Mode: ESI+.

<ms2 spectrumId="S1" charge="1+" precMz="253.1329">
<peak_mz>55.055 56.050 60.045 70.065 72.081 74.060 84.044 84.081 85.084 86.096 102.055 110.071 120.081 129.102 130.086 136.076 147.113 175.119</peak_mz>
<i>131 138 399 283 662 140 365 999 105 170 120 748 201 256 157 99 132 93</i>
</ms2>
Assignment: Small ions: 147.113 C6H15N2O2+, 136.076 C8H10NO+, 130.086 C6H12NO2+, 129.102 C6H13N2O+, 120.081 C8H10N+, 102.055 C4H8NO2+, 86.096 C5H12N+, 84.081 C5H10N+, 84.044 C4H6NO+, 74.060 C3H8NO+, 72.081 C4H10N+, 70.065 C4H8N+, 60.045 C2H6NO+, 56.050 C3H6N+, 55.055 C4H7+. No confident formula. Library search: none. Elutes at 0.4 min.

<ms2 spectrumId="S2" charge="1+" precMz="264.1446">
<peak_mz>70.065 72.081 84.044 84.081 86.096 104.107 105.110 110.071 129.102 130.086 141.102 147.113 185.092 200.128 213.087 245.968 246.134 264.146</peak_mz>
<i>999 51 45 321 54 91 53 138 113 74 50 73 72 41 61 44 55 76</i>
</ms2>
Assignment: Best ion formula, uncertain: C11H22NO6+. This scan alone may not settle the call. Elutes at 0.4 min.
Peak assignments: 264.146 precursor; 246.134 C11H20NO5+ loss of H2O; 200.128 C10H18NO3+ loss of CH2O2 + H2O; 130.086 C6H12NO2+ loss of C5H10O4; 104.107 C5H14NO+ loss of C6H8O5; 86.096 C5H12N+ loss of C6H10O6; 84.081 C5H10N+ loss of C6H12O6; 84.044 C4H6NO+ loss of C7H16O5; 72.081 C4H10N+ loss of C7H12O6; 70.065 C4H8N+ loss of C7H14O6

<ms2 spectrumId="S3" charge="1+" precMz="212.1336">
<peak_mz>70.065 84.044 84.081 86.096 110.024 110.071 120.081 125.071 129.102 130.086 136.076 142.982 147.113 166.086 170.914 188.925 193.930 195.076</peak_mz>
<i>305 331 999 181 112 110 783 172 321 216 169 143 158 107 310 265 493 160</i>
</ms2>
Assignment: No confident formula. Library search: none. Elutes at 0.8 min.

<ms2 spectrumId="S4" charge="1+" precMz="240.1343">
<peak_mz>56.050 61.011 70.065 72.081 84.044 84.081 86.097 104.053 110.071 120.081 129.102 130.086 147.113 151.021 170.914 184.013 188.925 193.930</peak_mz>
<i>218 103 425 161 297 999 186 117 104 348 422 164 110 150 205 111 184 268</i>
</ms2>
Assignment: Best ion formula, uncertain: C11H18N3O3+. Elutes at 0.8 min.
Peak assignments: 147.113 C6H15N2O2+ loss of C5H3NO; 130.086 C6H12NO2+ loss of C5H6N2O; 129.102 C6H13N2O+ loss of C5H5NO2; 120.081 C8H10N+ loss of C3H8N2O3; 110.071 C5H8N3+ loss of C6H10O3; 86.097 C5H12N+ loss of C6H6N2O3; 84.081 C5H10N+ loss of C6H8N2O3; 84.044 C4H6NO+ loss of C7H12N2O2; 72.081 C4H10N+ loss of C7H8N2O3; 70.065 C4H8N+ loss of C7H10N2O3; 56.050 C3H6N+ loss of C8H12N2O3

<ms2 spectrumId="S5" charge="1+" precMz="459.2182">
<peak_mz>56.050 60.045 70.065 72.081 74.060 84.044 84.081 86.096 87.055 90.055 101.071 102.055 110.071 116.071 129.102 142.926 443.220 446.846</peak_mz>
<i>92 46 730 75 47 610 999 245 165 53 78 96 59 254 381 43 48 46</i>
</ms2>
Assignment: Small ions: 129.102 C6H13N2O+, 116.071 C5H10NO2+, 110.071 C5H8N3+, 102.055 C4H8NO2+, 101.071 C4H9N2O+, 90.055 C3H8NO2+, 87.055 C3H7N2O+, 86.096 C5H12N+, 84.081 C5H10N+, 84.044 C4H6NO+, 72.081 C4H10N+, 70.065 C4H8N+, 56.050 C3H6N+. Formula candidates: C17H35N2O12+ 0.48. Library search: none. Elutes at 1.0 min.

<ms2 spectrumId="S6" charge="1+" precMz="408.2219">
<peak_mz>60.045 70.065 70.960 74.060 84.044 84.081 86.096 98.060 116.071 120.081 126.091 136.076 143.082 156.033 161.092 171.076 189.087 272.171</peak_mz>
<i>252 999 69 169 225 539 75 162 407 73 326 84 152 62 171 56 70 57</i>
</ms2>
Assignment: Small ions: 171.076 C7H11N2O3+, 161.092 C6H13N2O3+, 143.082 C6H11N2O2+, 136.076 C8H10NO+, 126.091 C7H12NO+, 120.081 C8H10N+, 116.071 C5H10NO2+, 98.060 C5H8NO+, 86.096 C5H12N+, 84.081 C5H10N+, 84.044 C4H6NO+, 74.060 C3H8NO+, 70.065 C4H8N+, 60.045 C2H6NO+. No confident formula. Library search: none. Elutes at 1.7 min.

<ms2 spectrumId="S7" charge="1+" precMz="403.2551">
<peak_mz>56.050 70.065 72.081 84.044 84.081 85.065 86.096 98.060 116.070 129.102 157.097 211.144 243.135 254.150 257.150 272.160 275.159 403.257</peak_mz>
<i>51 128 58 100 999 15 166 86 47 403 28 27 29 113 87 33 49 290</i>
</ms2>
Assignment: Best ion formula, uncertain: C18H35N4O6+. This spectrum alone may not be enough to confirm it. Elutes at 1.7 min.
Peak assignments: 403.257 precursor; 257.150 C12H21N2O4+ loss of C6H14N2O2; 254.150 C12H20N3O3+ loss of C6H15NO3; 129.102 C6H13N2O+; 116.070 C5H10NO2+; 98.060 C5H8NO+; 86.096 C5H12N+; 84.081 C5H10N+; 84.044 C4H6NO+; 72.081 C4H10N+; 70.065 C4H8N+; 56.050 C3H6N+

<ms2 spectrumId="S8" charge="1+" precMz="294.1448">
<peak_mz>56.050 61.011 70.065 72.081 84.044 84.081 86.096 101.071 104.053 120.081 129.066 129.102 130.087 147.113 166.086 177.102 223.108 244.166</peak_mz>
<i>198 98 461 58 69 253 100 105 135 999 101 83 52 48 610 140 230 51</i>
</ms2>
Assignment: [M+H]+ of C14H19N3O4; probably Ala-Gly-Phe, CC(N)C(=O)NCC(=O)NC(Cc1ccccc1)C(=O)O or a near isomer. Likely class: Polypeptides. Elutes at 1.8 min.
Candidates for C14H19N3O4 [M+H]+, with the chance of each: Ala-Gly-Phe, CC(N)C(=O)NCC(=O)NC(Cc1ccccc1)C(=O)O (0.73); other (0.27)
Peak assignments: 223.108 C11H15N2O3+ loss of C3H5NO; 177.102 C10H13N2O+ loss of C4H7NO3; 166.086 C9H12NO2+ loss of C5H8N2O2; 147.113 C6H15N2O2+ loss of C8H5NO2; 130.087 C6H12NO2+ loss of C8H8N2O2; 129.102 C6H13N2O+ loss of C8H7NO3; 129.066 C5H9N2O2+ loss of C9H11NO2; 120.081 C8H10N+ loss of C6H10N2O4; 101.071 C4H9N2O+ loss of C10H11NO3; 86.096 C5H12N+; 84.081 C5H10N+; 84.044 C4H6NO+; 72.081 C4H10N+; 70.065 C4H8N+; 56.050 C3H6N+

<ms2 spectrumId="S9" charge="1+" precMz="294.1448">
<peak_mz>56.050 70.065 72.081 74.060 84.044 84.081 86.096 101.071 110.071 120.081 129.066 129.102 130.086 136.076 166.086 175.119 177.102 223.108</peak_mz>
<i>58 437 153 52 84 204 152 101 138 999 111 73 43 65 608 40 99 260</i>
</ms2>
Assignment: [M+H]+ of C14H19N3O4; probably Ala-Gly-Phe, CC(N)C(=O)NCC(=O)NC(Cc1ccccc1)C(=O)O or a near isomer. Likely class: Polypeptides. Elutes at 2.3 min.
Candidates for C14H19N3O4 [M+H]+, with the chance of each: Ala-Gly-Phe, CC(N)C(=O)NCC(=O)NC(Cc1ccccc1)C(=O)O (0.73); other (0.27)
Peak assignments: 223.108 C11H15N2O3+ loss of C3H5NO; 177.102 C10H13N2O+ loss of C4H7NO3; 166.086 C9H12NO2+ loss of C5H8N2O2; 136.076 C8H10NO+ loss of C6H10N2O3; 130.086 C6H12NO2+ loss of C8H8N2O2; 129.102 C6H13N2O+ loss of C8H7NO3; 129.066 C5H9N2O2+ loss of C9H11NO2; 120.081 C8H10N+ loss of C6H10N2O4; 110.071 C5H8N3+ loss of C9H12O4; 101.071 C4H9N2O+ loss of C10H11NO3; 86.096 C5H12N+; 84.081 C5H10N+; 84.044 C4H6NO+; 74.060 C3H8NO+; 72.081 C4H10N+; 70.065 C4H8N+; 56.050 C3H6N+

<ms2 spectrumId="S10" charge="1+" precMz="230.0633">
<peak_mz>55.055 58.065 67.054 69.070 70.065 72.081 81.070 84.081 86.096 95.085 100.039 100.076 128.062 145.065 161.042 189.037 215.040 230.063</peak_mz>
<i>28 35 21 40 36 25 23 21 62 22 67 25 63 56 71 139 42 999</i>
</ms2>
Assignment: Ion formula C13H12NOS+; adduct and structure open. This scan alone may not settle the call. Elutes at 2.9 min.

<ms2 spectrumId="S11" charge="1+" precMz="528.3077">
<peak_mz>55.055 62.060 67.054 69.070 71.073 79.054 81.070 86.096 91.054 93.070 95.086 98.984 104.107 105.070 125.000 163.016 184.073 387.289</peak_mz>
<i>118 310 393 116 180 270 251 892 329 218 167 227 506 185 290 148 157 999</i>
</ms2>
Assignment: Best ion formula, uncertain: C25H48NNaO7P+. Likely class: Glycerophospholipids. Another ion of the same compound would help confirm this. Elutes at 3.0 min.
Peak assignments: 105.070 C8H9+; 104.107 C5H14NO+; 95.086 C7H11+; 93.070 C7H9+; 91.054 C7H7+; 86.096 C5H12N+; 81.070 C6H9+; 79.054 C6H7+; 69.070 C5H9+; 67.054 C5H7+; 62.060 C2H8NO+; 55.055 C4H7+

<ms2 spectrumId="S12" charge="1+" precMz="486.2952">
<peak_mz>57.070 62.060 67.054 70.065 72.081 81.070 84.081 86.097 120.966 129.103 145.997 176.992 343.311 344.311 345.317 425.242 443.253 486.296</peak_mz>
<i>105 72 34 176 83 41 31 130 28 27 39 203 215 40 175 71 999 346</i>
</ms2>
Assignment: Tentatively the lipid LPE O-18:2 (C23H46NO6P, [M+Na]+). Elutes at 3.1 min.
Peak assignments: 486.296 precursor; 443.253 C21H41NaO6P+ loss of C2H5N; 425.242 C21H39NaO5P+ loss of C2H7NO; 176.992 C3H7NaO5P+; 86.097 C5H12N+; 81.070 C6H9+; 72.081 C4H10N+; 70.065 C4H8N+; 62.060 C2H8NO+; 57.070 C4H9+

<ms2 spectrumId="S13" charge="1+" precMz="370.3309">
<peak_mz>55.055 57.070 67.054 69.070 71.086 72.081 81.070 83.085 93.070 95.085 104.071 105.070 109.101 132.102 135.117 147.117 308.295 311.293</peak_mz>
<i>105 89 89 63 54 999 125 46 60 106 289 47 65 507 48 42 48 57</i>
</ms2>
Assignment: [M+H]+ of C22H43NO3; a weak lead is 2-(heptadecanoylamino)pentanoic acid, CCCCCCCCCCCCCCCCC(=O)NC(CCC)C(=O)O or something close to it. Likely class: Carboxylic acids and derivatives. Elutes at 3.5 min.
Candidates for C22H43NO3 [M+H]+, with the chance of each: 2-(heptadecanoylamino)pentanoic acid, CCCCCCCCCCCCCCCCC(=O)NC(CCC)C(=O)O (0.10); other (0.90)
Peak assignments: 308.295 C20H38NO+ loss of C2H6O2; 147.117 C11H15+; 135.117 C10H15+; 132.102 C6H14NO2+; 109.101 C8H13+; 105.070 C8H9+; 104.071 C4H10NO2+; 95.085 C7H11+; 93.070 C7H9+; 83.085 C6H11+; 81.070 C6H9+; 72.081 C4H10N+; 71.086 C5H11+; 69.070 C5H9+; 67.054 C5H7+; 57.070 C4H9+; 55.055 C4H7+

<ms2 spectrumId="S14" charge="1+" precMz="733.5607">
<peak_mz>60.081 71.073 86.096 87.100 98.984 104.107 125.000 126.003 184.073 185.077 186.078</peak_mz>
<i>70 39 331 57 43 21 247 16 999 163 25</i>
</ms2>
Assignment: Small ions: 86.096 C5H12N+, 60.081 C3H10N+. No confident formula. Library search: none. Elutes at 4.7 min.

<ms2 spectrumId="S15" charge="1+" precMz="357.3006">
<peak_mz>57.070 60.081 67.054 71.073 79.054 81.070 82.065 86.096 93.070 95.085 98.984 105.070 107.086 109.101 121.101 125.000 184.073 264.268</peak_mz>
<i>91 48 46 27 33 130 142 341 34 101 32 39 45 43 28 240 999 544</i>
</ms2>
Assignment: Small ions: 95.085 C7H11+, 86.096 C5H12N+, 82.065 C5H8N+, 81.070 C6H9+, 57.070 C4H9+. No confident formula. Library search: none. Elutes at 5.1 min.

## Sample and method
Source: Mus musculus
Acquired on: Q Exactive
Study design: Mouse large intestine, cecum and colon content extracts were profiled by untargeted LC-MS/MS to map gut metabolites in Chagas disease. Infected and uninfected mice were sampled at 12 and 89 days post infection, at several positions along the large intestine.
Treatment: Trypanosoma cruzi infection
Time: 89 days post infection
Health: Chagas disease
Method: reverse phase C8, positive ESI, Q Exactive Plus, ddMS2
Setting: 5 cm from anus
Material: large intestine tissue
Study: Mice GIMap Large-Intestine Positive
